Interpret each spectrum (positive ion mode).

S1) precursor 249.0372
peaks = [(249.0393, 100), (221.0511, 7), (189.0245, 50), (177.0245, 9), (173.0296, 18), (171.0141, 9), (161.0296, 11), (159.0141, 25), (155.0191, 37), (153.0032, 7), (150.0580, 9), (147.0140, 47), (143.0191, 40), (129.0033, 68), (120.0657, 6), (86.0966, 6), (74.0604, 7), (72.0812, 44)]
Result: By mass alone: 120.0657 C4H10NO3+, 74.0604 C3H8NO+, 72.0812 C4H10N+. No confident formula. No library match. Elutes at 38 s.

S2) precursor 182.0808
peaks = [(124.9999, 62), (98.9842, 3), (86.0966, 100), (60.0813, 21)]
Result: The ion is C9H12NO3+. Elutes at 43 s.

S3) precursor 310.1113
peaks = [(310.1122, 15, "C11H20NO9+ precursor"), (292.1025, 44, "C11H18NO8+"), (274.0925, 21, "C11H16NO7+"), (264.1072, 6, "C10H18NO7+"), (246.0975, 8, "C10H16NO6+"), (226.0713, 22, "C10H12NO5+"), (208.0605, 7, "C10H10NO4+"), (160.0607, 5, "C6H10NO4+"), (148.0605, 24, "C5H10NO4+"), (130.0500, 100, "C5H8NO3+"), (127.0393, 7, "C6H7O3+"), (118.0864, 70, "C5H12NO2+"), (114.0551, 6, "C5H8NO2+"), (102.0552, 9, "C4H8NO2+"), (97.0285, 14, "C5H5O2+"), (85.0286, 6, "C4H5O2+"), (84.0446, 24, "C4H6NO+"), (72.0811, 46, "C4H10N+")]
Result: Best ion formula, uncertain: C11H20NO9+. Estimated probability 0.60. Elutes at 46 s.

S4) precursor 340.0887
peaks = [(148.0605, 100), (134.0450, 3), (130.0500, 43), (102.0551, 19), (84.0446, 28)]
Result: By mass alone: 130.0500 C5H8NO3+, 102.0551 C4H8NO2+, 84.0446 C4H6NO+. Possible markers: 84.0446 (glutamate or glutamine fragment). Tentative formulas, best first: C11H18NO11+ (90% of fragment height). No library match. Elutes at 46 s.

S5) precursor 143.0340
peaks = [(143.0341, 13, "C6H7O4+ precursor"), (129.0184, 6, "C5H5O4+"), (125.0235, 4), (120.0238, 4), (119.0340, 100), (101.0235, 70, "C4H5O3+"), (87.0079, 5, "C3H3O3+"), (79.0182, 4), (68.9976, 47, "C3HO2+"), (57.0341, 38, "C3H5O+")]
Result: The ion is C6H7O4+. Estimated probability 0.98. Elutes at 68 s.

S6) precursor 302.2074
peaks = [(227.1753, 4, "C12H23N2O2+"), (213.1600, 23, "C11H21N2O2+"), (203.1389, 5, "C9H19N2O3+"), (199.1806, 13, "C11H23N2O+"), (189.1235, 8, "C8H17N2O3+"), (185.1651, 59, "C10H21N2O+"), (159.1129, 5, "C7H15N2O2+"), (157.1338, 4), (116.0707, 9, "C5H10NO2+"), (86.0966, 100, "C5H12N+"), (72.0811, 33, "C4H10N+")]
Result: Tentatively Ile-Val-Ala, CCC(C)C(N)C(=O)NC(C(=O)NC(C)C(=O)O)C(C)C or a related isomer (C14H27N3O4, [M+H]+). Estimated probability 0.51. Elutes at 70 s.
Ranked candidates for C14H27N3O4 [M+H]+: Ile-Val-Ala, CCC(C)C(N)C(=O)NC(C(=O)NC(C)C(=O)O)C(C)C (24%) | Val-Ile-Ala, CCC(C)C(NC(=O)C(N)C(C)C)C(=O)NC(C)C(=O)O (4%) | Leu-Val-Ala, CC(C)CC(N)C(=O)NC(C(=O)NC(C)C(=O)O)C(C)C (3%) | none of these (69%)

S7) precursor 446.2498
peaks = [(446.2496, 12, "C20H36N3O8+ precursor"), (284.1972, 100, "C14H26N3O3+"), (266.1866, 68, "C14H24N3O2+"), (248.1759, 11, "C14H22N3O+"), (142.0977, 21, "C6H12N3O+"), (125.0711, 9, "C6H9N2O+"), (124.0871, 13, "C6H10N3+"), (107.0604, 7, "C6H7N2+"), (86.0968, 3), (81.0450, 5, "C4H5N2+")]
Result: C20H36N3O8+; most likely C20H35N3O8 as [M+H]+. No structure assigned. Estimated probability 0.79. Elutes at 73 s.

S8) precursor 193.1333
peaks = [(193.1337, 33, "C11H17N2O+ precursor"), (176.1073, 100, "C11H14NO+"), (157.0135, 4), (139.0029, 5), (134.0601, 5, "C8H8NO+"), (129.0184, 15), (116.0709, 3), (105.0336, 71, "C7H5O+ benzoyl"), (72.0812, 22, "C4H10N+"), (70.0656, 6, "C4H8N+")]
Result: [M+H]+ of C11H16N2O, probably Aminobutyl benzamide, NCCCCNC(=O)c1ccccc1. Estimated probability 0.75. Elutes at 74 s.
Ranked candidates for C11H16N2O [M+H]+: Aminobutyl benzamide, NCCCCNC(=O)c1ccccc1 (75%) | none of these (25%)

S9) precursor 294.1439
peaks = [(277.1184, 19, "C14H17N2O4+"), (276.1346, 47, "C14H18N3O3+"), (231.1131, 22, "C13H15N2O2+"), (230.1291, 5, "C13H16N3O+"), (223.1079, 7, "C11H15N2O3+"), (219.1135, 7, "C12H15N2O2+"), (191.1181, 29, "C11H15N2O+"), (186.0912, 3), (177.1026, 11, "C10H13N2O+"), (166.0865, 37, "C9H12NO2+"), (120.0810, 100, "C8H10N+"), (101.0710, 7, "C4H9N2O+"), (86.0965, 4, "C5H12N+"), (84.0446, 16, "C4H6NO+"), (83.0607, 24, "C4H7N2+"), (70.0654, 3)]
Result: Tentatively Gln-Phe, NC(=O)CCC(N)C(=O)NC(Cc1ccccc1)C(=O)O or a related isomer (C14H19N3O4, [M+H]+). Likely class: Carboxylic acids and derivatives. Estimated probability 0.67. Elutes at 75 s.
Ranked candidates for C14H19N3O4 [M+H]+: Gln-Phe, NC(=O)CCC(N)C(=O)NC(Cc1ccccc1)C(=O)O (67%) | none of these (33%)

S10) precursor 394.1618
peaks = [(394.1645, 6, "C15H28N3O7S+ precursor"), (319.1325, 10, "C13H23N2O5S+"), (310.1857, 3), (265.1217, 24, "C10H21N2O4S+"), (248.0955, 51, "C10H18NO4S+"), (230.0846, 4, "C10H16NO3S+"), (179.0487, 4), (162.0222, 100, "C5H8NO3S+"), (145.0687, 30, "C7H13OS+"), (144.0114, 22, "C5H6NO2S+"), (130.0501, 12, "C5H8NO3+"), (129.0661, 4), (127.0580, 6, "C7H11S+"), (120.0811, 4), (116.0168, 20, "C4H6NOS+"), (84.0445, 7, "C4H6NO+"), (72.0811, 3), (69.0703, 12, "C5H9+")]
Result: Tentatively NC(CCC(=O)NC(CSCCCCCO)C(=O)NCC(=O)O)C(=O)O or a related isomer (C15H27N3O7S, [M+H]+). Likely class: Carboxylic acids and derivatives. Estimated probability 0.52. Elutes at 77 s.
Ranked candidates for C15H27N3O7S [M+H]+: NC(CCC(=O)NC(CSCCCCCO)C(=O)NCC(=O)O)C(=O)O (16%) | CC(C)(CCO)SCC(NC(=O)CCC(N)C(=O)O)C(=O)NCC(=O)O (8%) | CCCC(O)CSCC(NC(=O)CCC(N)C(=O)O)C(=O)NCC(=O)O (4%) | none of these (72%)

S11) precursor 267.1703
peaks = [(267.1705, 79, "C14H23N2O3+ precursor"), (250.1440, 100, "C14H20NO3+"), (221.1286, 5, "C12H17N2O2+"), (179.0706, 18, "C10H11O3+"), (166.0864, 24, "C9H12NO2+"), (137.0598, 45, "C8H9O2+"), (120.0809, 16, "C8H10N+"), (89.1074, 3), (74.0604, 43, "C3H8NO+"), (72.0811, 60, "C4H10N+"), (56.0501, 3)]
Result: Tentatively COc1cc(CCC(=O)NCCCCN)ccc1O (C14H22N2O3, [M+H]+). Likely class: Phenols. Estimated probability 0.53. Elutes at 79 s.
Ranked candidates for C14H22N2O3 [M+H]+: COc1cc(CCC(=O)NCCCCN)ccc1O (53%) | COc1ccc(CCC(=O)NCCCCN)cc1O (in silico) (3%) | none of these (44%)

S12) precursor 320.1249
peaks = [(320.1240, 4, "C15H18N3O5+ precursor"), (303.0977, 67, "C15H15N2O5+"), (261.0875, 4, "C13H13N2O4+"), (170.0603, 26, "C11H8NO+"), (159.0919, 100, "C10H11N2+"), (144.0809, 44, "C10H10N+"), (143.1180, 8), (132.0809, 21, "C9H10N+"), (130.0652, 20, "C9H8N+"), (116.0708, 7, "C5H10NO2+"), (104.0533, 3), (88.0395, 7, "C3H6NO2+"), (86.0967, 8, "C5H12N+"), (70.0656, 6, "C4H8N+")]
Result: [M+H]+ of C15H17N3O5; probably Tryptophyl-Aspartate, NC(Cc1c[nH]c2ccccc12)C(=O)NC(CC(=O)O)C(=O)O or a near isomer. Estimated probability 0.71. Elutes at 82 s.
Ranked candidates for C15H17N3O5 [M+H]+: Tryptophyl-Aspartate, NC(Cc1c[nH]c2ccccc12)C(=O)NC(CC(=O)O)C(=O)O (71%) | none of these (29%)

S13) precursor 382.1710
peaks = [(251.1503, 3), (223.1562, 4), (220.1183, 100, "C9H18NO5+"), (202.1075, 23, "C9H16NO4+"), (184.0971, 12, "C9H14NO3+"), (173.1283, 3), (116.0342, 6, "C4H6NO3+"), (110.0715, 7), (90.0551, 45, "C3H8NO2+")]
Result: Tentatively CC(C)(COC1OC(CO)C(O)C(O)C1O)C(O)C(=O)NCCC(=O)O or a related isomer (C15H27NO10, [M+H]+). Likely class: Fatty Acyls. Estimated probability 0.68. Elutes at 83 s.
Ranked candidates for C15H27NO10 [M+H]+: CC(C)(COC1OC(CO)C(O)C(O)C1O)C(O)C(=O)NCCC(=O)O (23%) | none of these (77%)

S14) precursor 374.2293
peaks = [(261.1447, 9, "C11H21N2O5+"), (227.1757, 22, "C12H23N2O2+"), (199.1806, 50, "C11H23N2O+"), (148.0607, 7, "C5H10NO4+"), (86.0966, 100, "C5H12N+")]
Result: Tentatively Ile-Ile-Glu, CCC(C)C(N)C(=O)NC(C(=O)NC(CCC(=O)O)C(=O)O)C(C)CC or a related isomer (C17H31N3O6, [M+H]+). Estimated probability 0.51. Elutes at 84 s.
Ranked candidates for C17H31N3O6 [M+H]+: Ile-Ile-Glu, CCC(C)C(N)C(=O)NC(C(=O)NC(CCC(=O)O)C(=O)O)C(C)CC (17%) | Leu-Leu-Glu, CC(C)CC(N)C(=O)NC(CC(C)C)C(=O)NC(CCC(=O)O)C(=O)O (10%) | Ile-Leu-Glu, CCC(C)C(N)C(=O)NC(CC(C)C)C(=O)NC(CCC(=O)O)C(=O)O (7%) | Leu-Ile-Glu, CCC(C)C(NC(=O)C(N)CC(C)C)C(=O)NC(CCC(=O)O)C(=O)O (5%) | none of these (61%)

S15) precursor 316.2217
peaks = [(227.1759, 16, "C12H23N2O2+"), (216.1234, 11, "C10H18NO4+"), (203.1392, 8, "C9H19N2O3+"), (201.1233, 4), (199.1806, 45, "C11H23N2O+"), (199.1441, 5, "C10H19N2O2+"), (173.1287, 21, "C8H17N2O2+"), (171.1493, 7, "C9H19N2O+"), (159.1125, 4), (129.1024, 3), (116.0708, 33, "C5H10NO2+"), (86.0966, 100, "C5H12N+"), (72.0811, 11, "C4H10N+"), (70.0655, 10, "C4H8N+")]
Result: Best ion formula, uncertain: C15H30N3O4+. A better scan would help confirm this. Estimated probability 0.55. Elutes at 87 s.

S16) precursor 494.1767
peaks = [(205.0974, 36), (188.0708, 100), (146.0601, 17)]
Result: Tentative formulas, best first: C22H28N3O10+ (83% of fragment height). Top candidate: [M+H]+ of C22H27N3O10. If C22H28N3O10+: peaks explained: 205.0974 C11H13N2O2+, 188.0708 C11H10NO2+, 146.0601 C9H8NO+. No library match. Elutes at 88 s.

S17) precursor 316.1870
peaks = [(227.1765, 9, "C12H23N2O2+"), (217.1557, 3), (216.1234, 3), (203.1399, 6, "C9H19N2O3+"), (201.1236, 11, "C9H17N2O3+"), (199.1808, 27, "C11H23N2O+"), (199.1442, 12, "C10H19N2O2+"), (173.1287, 55, "C8H17N2O2+"), (171.1494, 26, "C9H19N2O+"), (116.0708, 100, "C5H10NO2+"), (102.0918, 5, "C5H12NO+"), (87.0554, 4, "C3H7N2O+"), (86.0966, 70, "C5H12N+"), (72.0812, 32, "C4H10N+"), (70.0656, 14, "C4H8N+"), (60.0449, 3)]
Result: Tentatively Ser-Leu-Pro, CC(C)CC(NC(=O)C(N)CO)C(=O)N1CCCC1C(=O)O or a related isomer (C14H25N3O5, [M+H]+). Likely class: Carboxylic acids and derivatives. Estimated probability 0.52. Elutes at 94 s.
Ranked candidates for C14H25N3O5 [M+H]+: Ser-Ile-Pro, CCC(C)C(NC(=O)C(N)CO)C(=O)N1CCCC1C(=O)O (17%) | Ser-Leu-Pro, CC(C)CC(NC(=O)C(N)CO)C(=O)N1CCCC1C(=O)O (5%) | Ile-Ser-Pro, CCC(C)C(N)C(=O)NC(CO)C(=O)N1CCCC1C(=O)O (5%) | none of these (73%)

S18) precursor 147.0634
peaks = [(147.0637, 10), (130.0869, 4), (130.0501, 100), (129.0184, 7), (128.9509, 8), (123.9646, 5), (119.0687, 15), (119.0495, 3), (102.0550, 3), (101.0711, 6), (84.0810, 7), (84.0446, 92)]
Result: Best ion formula, uncertain: C9H8NO+. What was isolated is the M+1 isotope of that ion. Elutes at 95 s.

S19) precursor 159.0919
peaks = [(159.0919, 100, "C10H11N2+ precursor"), (153.9562, 3), (146.9615, 6), (142.0652, 7, "C10H8N+"), (135.9455, 8), (132.0809, 51, "C9H10N+"), (131.1179, 2), (130.0652, 11, "C9H8N+"), (128.9508, 19), (125.9613, 2), (117.9597, 8), (115.0540, 2, "C9H7+"), (107.9507, 3), (99.0444, 2), (90.9477, 2), (88.9684, 3), (76.9333, 2), (55.9350, 13)]
Result: The ion is C10H11N2+. A better scan would help confirm this. Estimated probability 0.98. Elutes at 98 s.

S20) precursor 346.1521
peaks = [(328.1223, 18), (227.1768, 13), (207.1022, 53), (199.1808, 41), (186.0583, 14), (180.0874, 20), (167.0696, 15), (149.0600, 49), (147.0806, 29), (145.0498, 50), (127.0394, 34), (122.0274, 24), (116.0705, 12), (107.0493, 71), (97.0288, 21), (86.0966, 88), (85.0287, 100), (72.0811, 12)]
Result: By mass alone: 145.0498 C6H9O4+, 127.0394 C6H7O3+, 116.0705 C5H10NO2+, 107.0493 C7H7O+, 97.0288 C5H5O2+, 86.0966 C5H12N+, 85.0287 C4H5O2+, 72.0811 C4H10N+. Possible markers: 86.0966 (leucine or isoleucine immonium). No confident formula. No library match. Elutes at 102 s.

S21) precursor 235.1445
peaks = [(235.1446, 24, "C13H19N2O2+ precursor"), (218.1178, 23, "C13H16NO2+"), (211.9419, 4), (193.9301, 9), (147.0442, 100, "C9H7O2+ coumaroyl acylium"), (89.1075, 11, "C4H13N2+"), (72.0811, 12, "C4H10N+")]
Result: [M+H]+ of C13H18N2O2, probably Coumaroyl putrescin, NCCCCNC(=O)C=Cc1ccc(O)cc1. Likely class: Cinnamic acids and derivatives. Estimated probability 0.89. Elutes at 102 s.
Ranked candidates for C13H18N2O2 [M+H]+: Coumaroyl putrescin, NCCCCNC(=O)C=Cc1ccc(O)cc1 (89%) | none of these (11%)

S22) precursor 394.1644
peaks = [(394.1654, 5, "C15H28N3O7S+ precursor"), (319.1328, 11, "C13H23N2O5S+"), (265.1220, 19, "C10H21N2O4S+"), (248.0956, 52, "C10H18NO4S+"), (230.0852, 4, "C10H16NO3S+"), (162.0222, 100, "C5H8NO3S+"), (145.0685, 26, "C7H13OS+"), (144.0116, 22, "C5H6NO2S+"), (130.0501, 9, "C5H8NO3+"), (129.0659, 3), (127.0579, 6, "C7H11S+"), (116.0166, 22, "C4H6NOS+"), (84.0446, 7, "C4H6NO+"), (69.0703, 11, "C5H9+")]
Result: Tentatively CCCC(O)CSCC(NC(=O)CCC(N)C(=O)O)C(=O)NCC(=O)O or a related isomer (C15H27N3O7S, [M+H]+). Estimated probability 0.52. Elutes at 106 s.
Ranked candidates for C15H27N3O7S [M+H]+: NC(CCC(=O)NC(CSCCCCCO)C(=O)NCC(=O)O)C(=O)O (9%) | CC(C)(CCO)SCC(NC(=O)CCC(N)C(=O)O)C(=O)NCC(=O)O (9%) | CCCC(O)CSCC(NC(=O)CCC(N)C(=O)O)C(=O)NCC(=O)O (5%) | none of these (77%)

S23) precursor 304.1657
peaks = [(287.1394, 71, "C16H19N2O3+"), (280.8669, 4), (263.9055, 4), (259.1446, 8, "C15H19N2O2+"), (212.9001, 4), (205.0973, 37, "C11H13N2O2+"), (188.0710, 54, "C11H10NO2+"), (170.0599, 20, "C11H8NO+"), (160.0760, 4), (159.0919, 100, "C10H11N2+"), (146.0600, 4), (144.0810, 46, "C10H10N+"), (132.0811, 28, "C9H10N+"), (130.0655, 20, "C9H8N+"), (116.0704, 10, "C5H10NO2+"), (98.0602, 5, "C5H8NO+"), (72.0811, 62, "C4H10N+"), (55.0549, 5, "C4H7+")]
Result: [M+H]+ of C16H21N3O3; probably tryptophylvaline, CC(C)C(NC(=O)C(N)Cc1c[nH]c2ccccc12)C(=O)O or a near isomer. Estimated probability 0.73. Elutes at 172 s.
Ranked candidates for C16H21N3O3 [M+H]+: tryptophylvaline, CC(C)C(NC(=O)C(N)Cc1c[nH]c2ccccc12)C(=O)O (73%) | none of these (27%)

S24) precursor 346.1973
peaks = [(215.1031, 21, "C9H15N2O4+"), (201.1228, 5, "C9H17N2O3+"), (187.1435, 13, "C9H19N2O2+"), (187.1080, 100, "C8H15N2O3+"), (169.0977, 7, "C8H13N2O2+"), (149.0600, 5, "C9H9O2+"), (145.0500, 5, "C6H9O4+"), (142.0864, 7, "C7H12NO2+"), (132.1021, 9, "C6H14NO2+"), (127.0869, 9, "C6H11N2O+"), (107.0492, 10, "C7H7O+"), (86.0966, 12, "C5H12N+"), (85.0286, 11, "C4H5O2+"), (72.0811, 21, "C4H10N+")]
Result: Tentatively Asp-Val-Leu, CC(C)CC(NC(=O)C(NC(=O)C(N)CC(=O)O)C(C)C)C(=O)O or a related isomer (C15H27N3O6, [M+H]+). Likely class: Polypeptides. Estimated probability 0.51. Elutes at 175 s.
Ranked candidates for C15H27N3O6 [M+H]+: Asp-Val-Leu, CC(C)CC(NC(=O)C(NC(=O)C(N)CC(=O)O)C(C)C)C(=O)O (29%) | Asp-Val-Ile, CCC(C)C(NC(=O)C(NC(=O)C(N)CC(=O)O)C(C)C)C(=O)O (12%) | none of these (59%)

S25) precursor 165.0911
peaks = [(165.0911, 23, "C10H13O2+ precursor"), (147.0442, 100), (137.0598, 33, "C8H9O2+"), (133.0649, 57, "C9H9O+"), (123.0442, 4, "C7H7O2+"), (119.0493, 18, "C8H7O+"), (105.0700, 28, "C8H9+"), (91.0545, 4, "C7H7+")]
Result: C10H13O2+; most likely C10H12O2 as [M+H]+. No structure assigned. Estimated probability 0.72. Elutes at 198 s.
Ranked candidates: Isoeugenol, CC=Cc1ccc(O)c(OC)c1 as [M+H]+ (13%) | 2-methoxy-5-[(E)-prop-1-enyl]phenol, CC=Cc1ccc(OC)c(O)c1 as [M+H]+ (4%) | 4-(1-hydroxypropyl)-2-methoxyphenol, CCC(O)c1ccc(O)c(OC)c1 as [M+H-H2O]+ (3%) | none of these (80%)

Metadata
Acquired on: Q Exactive
Material: Tomato
Method: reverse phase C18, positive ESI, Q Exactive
Extract: methanol-water 1:1
Dataset: Burger ingredients common human diet
